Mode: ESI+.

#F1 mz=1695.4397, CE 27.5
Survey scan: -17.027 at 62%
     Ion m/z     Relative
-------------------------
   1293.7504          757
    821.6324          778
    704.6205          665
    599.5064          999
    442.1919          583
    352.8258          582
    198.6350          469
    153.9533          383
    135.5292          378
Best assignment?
Tentative composition C108H192NO12+. This ion alone may not settle the call. Some main peaks are unassigned, so the spectrum may be mixed. RT = 19.7 min

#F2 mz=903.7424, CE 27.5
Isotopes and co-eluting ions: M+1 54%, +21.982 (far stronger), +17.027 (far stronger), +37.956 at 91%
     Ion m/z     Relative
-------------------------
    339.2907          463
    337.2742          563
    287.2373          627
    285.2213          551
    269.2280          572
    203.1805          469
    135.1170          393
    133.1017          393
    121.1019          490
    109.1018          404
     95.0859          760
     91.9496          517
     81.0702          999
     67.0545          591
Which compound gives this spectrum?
Tentative composition C59H99O6+. RT = 19.7 min.
Fragment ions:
67.0545 = C5H7+
81.0702 = C6H9+
95.0859 = C7H11+
109.1018 = C8H13+
121.1019 = C9H13+
133.1017 = C10H13+
135.1170 = C10H15+
203.1805 = C15H23+
269.2280 = C20H29+
285.2213 = C20H29O+
287.2373 = C20H31O+
337.2742 = C21H37O3+
339.2907 = C21H39O3+

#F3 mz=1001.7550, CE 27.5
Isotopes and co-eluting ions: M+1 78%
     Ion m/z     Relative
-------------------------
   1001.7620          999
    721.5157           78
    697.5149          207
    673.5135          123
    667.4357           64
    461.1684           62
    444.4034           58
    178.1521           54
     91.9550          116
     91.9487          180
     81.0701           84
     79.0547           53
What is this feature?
Ion formula C65H102NaO6+; adduct and structure open. This ion alone may not settle the call. RT = 19.7 min

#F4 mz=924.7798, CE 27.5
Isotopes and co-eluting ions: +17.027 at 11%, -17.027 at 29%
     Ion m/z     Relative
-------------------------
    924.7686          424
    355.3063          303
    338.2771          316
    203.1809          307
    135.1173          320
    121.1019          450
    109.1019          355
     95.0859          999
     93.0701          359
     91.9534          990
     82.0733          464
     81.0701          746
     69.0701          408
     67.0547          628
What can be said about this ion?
By mass alone: 135.1173 C10H15+, 121.1019 C9H13+, 109.1019 C8H13+, 95.0859 C7H11+, 93.0701 C7H9+, 81.0701 C6H9+, 69.0701 C5H9+, 67.0547 C5H7+. No formula scored well. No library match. RT = 19.7 min

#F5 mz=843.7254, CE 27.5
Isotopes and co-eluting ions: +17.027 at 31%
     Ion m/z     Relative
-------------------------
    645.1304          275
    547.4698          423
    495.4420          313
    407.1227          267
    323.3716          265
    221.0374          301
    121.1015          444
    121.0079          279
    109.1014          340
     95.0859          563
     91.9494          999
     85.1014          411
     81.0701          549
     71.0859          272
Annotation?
Tentative composition C53H96NO6+. What was isolated is the M+1 isotope of that ion. RT = 19.8 min

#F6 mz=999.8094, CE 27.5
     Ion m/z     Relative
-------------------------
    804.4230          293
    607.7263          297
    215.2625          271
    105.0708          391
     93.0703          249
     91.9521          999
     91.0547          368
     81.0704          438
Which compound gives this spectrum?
Tentative composition C64H107N2O6+. This ion alone may not settle the call. RT = 19.8 min

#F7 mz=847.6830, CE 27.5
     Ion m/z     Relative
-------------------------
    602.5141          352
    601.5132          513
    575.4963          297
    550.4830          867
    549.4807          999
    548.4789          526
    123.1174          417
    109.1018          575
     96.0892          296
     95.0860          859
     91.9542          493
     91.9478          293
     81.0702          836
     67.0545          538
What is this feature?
Tentative composition C53H92NaO6+. This ion alone may not settle the call. The spectrum may be mixed. RT = 19.8 min.
Fragment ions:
67.0545 = C5H7+
81.0702 = C6H9+
95.0860 = C7H11+
109.1018 = C8H13+
123.1174 = C9H15+

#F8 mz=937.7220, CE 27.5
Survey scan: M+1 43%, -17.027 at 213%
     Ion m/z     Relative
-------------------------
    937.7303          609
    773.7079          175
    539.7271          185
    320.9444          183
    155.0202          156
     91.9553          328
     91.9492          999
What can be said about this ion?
Tentative composition C60H98NaO6+. This ion alone may not settle the call. Some main peaks are unassigned, so the spectrum may be mixed. RT = 19.8 min

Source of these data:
MS platform: Thermo Q Exactive Orbitrap
Run type: pooled QC
Run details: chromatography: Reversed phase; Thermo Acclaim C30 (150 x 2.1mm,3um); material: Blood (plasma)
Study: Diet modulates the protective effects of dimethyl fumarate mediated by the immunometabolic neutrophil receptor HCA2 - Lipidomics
